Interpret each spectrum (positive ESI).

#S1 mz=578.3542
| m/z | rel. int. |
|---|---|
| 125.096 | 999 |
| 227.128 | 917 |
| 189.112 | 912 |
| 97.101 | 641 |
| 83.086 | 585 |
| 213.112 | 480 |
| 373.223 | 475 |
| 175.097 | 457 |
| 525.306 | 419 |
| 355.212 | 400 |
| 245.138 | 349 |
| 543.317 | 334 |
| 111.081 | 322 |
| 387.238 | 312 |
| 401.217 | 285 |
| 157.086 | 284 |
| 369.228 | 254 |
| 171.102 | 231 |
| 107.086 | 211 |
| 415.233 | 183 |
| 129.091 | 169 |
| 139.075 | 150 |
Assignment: Precursor loses H2O + NH3 to 543.317. Ion formula probably C28H52NO11+. Observed at 4.9 min.

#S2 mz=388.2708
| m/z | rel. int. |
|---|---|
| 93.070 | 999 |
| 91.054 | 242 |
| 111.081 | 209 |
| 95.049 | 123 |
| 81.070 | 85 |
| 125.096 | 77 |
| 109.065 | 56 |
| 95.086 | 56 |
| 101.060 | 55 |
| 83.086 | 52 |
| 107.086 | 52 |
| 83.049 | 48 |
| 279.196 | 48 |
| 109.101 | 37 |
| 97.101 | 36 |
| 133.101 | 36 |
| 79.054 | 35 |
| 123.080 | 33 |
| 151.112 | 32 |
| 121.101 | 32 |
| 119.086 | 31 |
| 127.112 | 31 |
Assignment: Ion formula probably C20H38NO6+. This scan alone may not settle the call. Observed at 5.0 min.

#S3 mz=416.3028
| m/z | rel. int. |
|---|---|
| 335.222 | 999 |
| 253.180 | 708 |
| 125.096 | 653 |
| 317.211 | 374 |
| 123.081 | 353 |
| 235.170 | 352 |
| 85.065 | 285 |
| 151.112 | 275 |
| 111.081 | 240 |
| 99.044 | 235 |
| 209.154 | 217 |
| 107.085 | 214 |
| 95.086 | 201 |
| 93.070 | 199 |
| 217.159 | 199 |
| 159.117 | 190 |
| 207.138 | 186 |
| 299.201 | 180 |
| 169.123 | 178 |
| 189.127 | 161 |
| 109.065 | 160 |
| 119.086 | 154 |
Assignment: Fragments with one fitting formula: 151.112 C10H15O+, 111.081 C7H11O+, 85.065 C5H9O+. Formula candidates: C22H42NO6+ (score 0.12, explains 95%). Observed at 5.0 min.

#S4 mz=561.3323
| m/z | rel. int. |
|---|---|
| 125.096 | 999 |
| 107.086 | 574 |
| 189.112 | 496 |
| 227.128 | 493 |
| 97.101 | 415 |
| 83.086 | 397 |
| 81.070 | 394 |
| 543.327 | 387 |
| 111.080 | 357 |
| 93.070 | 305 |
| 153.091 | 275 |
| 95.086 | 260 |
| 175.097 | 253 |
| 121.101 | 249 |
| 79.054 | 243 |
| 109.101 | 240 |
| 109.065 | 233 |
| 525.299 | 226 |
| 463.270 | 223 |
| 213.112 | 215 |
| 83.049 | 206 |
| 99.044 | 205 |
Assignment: Fragments with one fitting formula: 107.086 C8H11+, 97.101 C7H13+, 83.086 C6H11+. Formula candidates: C34H45N2O5+ (score 0.10, explains 87%). Observed at 5.0 min.

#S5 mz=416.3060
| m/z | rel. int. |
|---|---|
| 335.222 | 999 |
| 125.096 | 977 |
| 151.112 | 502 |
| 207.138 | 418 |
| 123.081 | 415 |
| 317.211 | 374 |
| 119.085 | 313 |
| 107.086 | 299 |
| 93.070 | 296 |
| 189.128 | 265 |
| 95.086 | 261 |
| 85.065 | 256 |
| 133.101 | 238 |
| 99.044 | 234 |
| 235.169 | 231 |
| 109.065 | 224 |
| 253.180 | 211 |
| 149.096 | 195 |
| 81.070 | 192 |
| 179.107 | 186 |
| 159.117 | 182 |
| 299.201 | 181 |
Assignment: Fragments with one fitting formula: 151.112 C10H15O+, 119.085 C9H11+, 107.086 C8H11+. Observed at 5.0 min.

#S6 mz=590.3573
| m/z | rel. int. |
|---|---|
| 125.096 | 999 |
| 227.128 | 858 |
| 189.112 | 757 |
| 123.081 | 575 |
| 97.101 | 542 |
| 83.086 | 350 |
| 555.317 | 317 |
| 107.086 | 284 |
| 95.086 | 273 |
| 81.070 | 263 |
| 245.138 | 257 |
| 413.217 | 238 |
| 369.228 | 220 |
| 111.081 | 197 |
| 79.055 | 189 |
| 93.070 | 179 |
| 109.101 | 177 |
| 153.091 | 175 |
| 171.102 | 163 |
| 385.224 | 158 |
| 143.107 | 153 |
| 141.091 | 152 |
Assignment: Fragment formulas: 227.128 C12H19O4+, 189.112 C9H17O4+, 97.101 C7H13+, 83.086 C6H11+. Ion formula probably C29H52NO11+. Observed at 5.0 min.

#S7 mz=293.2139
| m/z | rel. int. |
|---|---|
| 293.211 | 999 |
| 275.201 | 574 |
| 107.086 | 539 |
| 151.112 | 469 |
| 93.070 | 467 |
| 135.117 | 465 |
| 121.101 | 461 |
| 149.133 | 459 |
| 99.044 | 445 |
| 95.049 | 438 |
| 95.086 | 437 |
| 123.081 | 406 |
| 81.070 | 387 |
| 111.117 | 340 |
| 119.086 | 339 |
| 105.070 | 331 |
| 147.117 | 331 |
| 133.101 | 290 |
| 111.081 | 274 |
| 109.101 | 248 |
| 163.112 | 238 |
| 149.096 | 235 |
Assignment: Main product ions: 275.201 C18H27O2+, 151.112 C10H15O+, 149.133 C11H17+, 135.117 C10H15+, 107.086 C8H11+, 93.070 C7H9+. Ion formula probably C18H29O3+. Observed at 5.0 min.

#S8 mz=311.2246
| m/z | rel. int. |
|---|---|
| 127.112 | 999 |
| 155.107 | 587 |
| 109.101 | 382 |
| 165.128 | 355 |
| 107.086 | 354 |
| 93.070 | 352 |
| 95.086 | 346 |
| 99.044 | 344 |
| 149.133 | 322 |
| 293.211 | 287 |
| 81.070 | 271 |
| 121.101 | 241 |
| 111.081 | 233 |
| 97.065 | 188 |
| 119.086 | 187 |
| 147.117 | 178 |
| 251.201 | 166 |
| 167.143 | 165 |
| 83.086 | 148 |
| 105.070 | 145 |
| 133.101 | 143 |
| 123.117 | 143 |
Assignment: Fragments with one fitting formula: 109.101 C8H13+, 107.086 C8H11+, 93.070 C7H9+. Observed at 5.0 min.

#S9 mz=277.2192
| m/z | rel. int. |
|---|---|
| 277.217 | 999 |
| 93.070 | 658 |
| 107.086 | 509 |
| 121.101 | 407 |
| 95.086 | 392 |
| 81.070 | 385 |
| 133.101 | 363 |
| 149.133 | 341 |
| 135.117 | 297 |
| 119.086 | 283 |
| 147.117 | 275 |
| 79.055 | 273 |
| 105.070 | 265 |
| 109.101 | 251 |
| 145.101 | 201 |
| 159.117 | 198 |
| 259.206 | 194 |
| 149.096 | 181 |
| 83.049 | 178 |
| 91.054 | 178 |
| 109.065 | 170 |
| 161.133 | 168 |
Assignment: Ion formula probably C18H29O2+. Observed at 5.0 min.

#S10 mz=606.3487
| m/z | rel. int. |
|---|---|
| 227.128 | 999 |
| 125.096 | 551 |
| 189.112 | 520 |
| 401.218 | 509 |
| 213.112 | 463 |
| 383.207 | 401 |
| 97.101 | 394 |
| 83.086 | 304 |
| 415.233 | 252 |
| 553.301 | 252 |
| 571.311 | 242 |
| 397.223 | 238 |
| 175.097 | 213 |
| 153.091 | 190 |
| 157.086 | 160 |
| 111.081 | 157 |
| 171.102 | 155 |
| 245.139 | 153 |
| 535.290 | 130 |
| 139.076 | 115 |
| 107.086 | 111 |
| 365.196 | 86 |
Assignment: Precursor loses H2O + NH3 to 571.311. Peaks explained: 227.128 C12H19O4+, 189.112 C9H17O4+. Ion formula probably C29H52NO12+. Observed at 5.0 min.

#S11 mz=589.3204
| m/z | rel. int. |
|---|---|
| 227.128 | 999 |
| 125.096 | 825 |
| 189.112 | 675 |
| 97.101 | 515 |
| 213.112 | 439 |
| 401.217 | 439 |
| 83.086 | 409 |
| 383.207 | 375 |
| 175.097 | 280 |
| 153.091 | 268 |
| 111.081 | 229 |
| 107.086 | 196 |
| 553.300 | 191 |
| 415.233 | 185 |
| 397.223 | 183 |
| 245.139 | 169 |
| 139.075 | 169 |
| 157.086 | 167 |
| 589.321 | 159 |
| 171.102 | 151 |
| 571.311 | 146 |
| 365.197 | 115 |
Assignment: Precursor loses H2O to 571.311, 2 H2O to 553.300. Ion formula probably C29H49O12+. Observed at 5.0 min.

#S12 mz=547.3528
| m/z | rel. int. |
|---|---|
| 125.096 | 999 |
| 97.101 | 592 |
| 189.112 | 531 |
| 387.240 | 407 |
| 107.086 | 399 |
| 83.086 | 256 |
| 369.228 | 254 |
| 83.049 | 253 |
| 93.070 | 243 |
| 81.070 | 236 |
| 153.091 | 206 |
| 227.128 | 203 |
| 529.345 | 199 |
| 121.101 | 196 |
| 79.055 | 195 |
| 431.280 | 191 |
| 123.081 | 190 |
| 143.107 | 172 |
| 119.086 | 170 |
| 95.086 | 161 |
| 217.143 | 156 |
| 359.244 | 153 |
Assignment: Fragments with one fitting formula: 107.086 C8H11+, 97.101 C7H13+, 83.086 C6H11+. Formula candidates: C34H47N2O4+ (score 0.48, explains 95%). Observed at 5.0 min.

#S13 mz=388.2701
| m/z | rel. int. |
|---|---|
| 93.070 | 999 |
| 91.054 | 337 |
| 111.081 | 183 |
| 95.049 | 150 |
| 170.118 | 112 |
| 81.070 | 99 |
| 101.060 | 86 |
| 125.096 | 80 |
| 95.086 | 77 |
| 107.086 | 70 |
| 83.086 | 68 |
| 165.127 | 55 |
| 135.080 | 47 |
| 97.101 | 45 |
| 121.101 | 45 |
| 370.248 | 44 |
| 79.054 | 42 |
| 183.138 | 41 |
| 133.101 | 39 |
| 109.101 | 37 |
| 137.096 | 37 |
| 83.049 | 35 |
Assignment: Ion formula probably C20H38NO6+. This scan alone may not settle the call. Observed at 5.1 min.

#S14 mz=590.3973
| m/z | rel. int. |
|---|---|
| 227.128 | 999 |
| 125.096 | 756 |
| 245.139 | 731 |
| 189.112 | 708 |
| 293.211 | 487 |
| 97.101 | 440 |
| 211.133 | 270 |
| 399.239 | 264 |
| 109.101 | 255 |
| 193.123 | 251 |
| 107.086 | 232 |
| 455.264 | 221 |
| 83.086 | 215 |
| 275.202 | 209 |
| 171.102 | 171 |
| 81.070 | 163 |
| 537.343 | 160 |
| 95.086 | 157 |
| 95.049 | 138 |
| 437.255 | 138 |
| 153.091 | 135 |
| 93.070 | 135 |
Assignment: Fragments with one fitting formula: 109.101 C8H13+, 107.086 C8H11+, 97.101 C7H13+. Formula candidates: C34H57NO5P+ (score 0.19, explains 89%). Observed at 5.1 min.

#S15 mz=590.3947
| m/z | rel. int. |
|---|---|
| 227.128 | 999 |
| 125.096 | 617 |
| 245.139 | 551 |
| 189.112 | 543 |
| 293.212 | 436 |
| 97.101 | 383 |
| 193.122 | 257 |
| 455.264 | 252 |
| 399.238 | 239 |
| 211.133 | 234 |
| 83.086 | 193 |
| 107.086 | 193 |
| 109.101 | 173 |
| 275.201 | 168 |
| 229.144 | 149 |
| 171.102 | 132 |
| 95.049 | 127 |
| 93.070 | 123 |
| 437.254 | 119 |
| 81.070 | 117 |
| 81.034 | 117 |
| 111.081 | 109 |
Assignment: Fragments with one fitting formula: 107.086 C8H11+, 97.101 C7H13+, 83.086 C6H11+. Observed at 5.1 min.

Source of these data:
Acquired on: Q Exactive
Study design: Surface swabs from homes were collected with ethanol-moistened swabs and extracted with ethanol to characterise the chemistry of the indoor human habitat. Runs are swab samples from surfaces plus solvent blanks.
Run type: blank
Project: Homechem LCMS data
Accession: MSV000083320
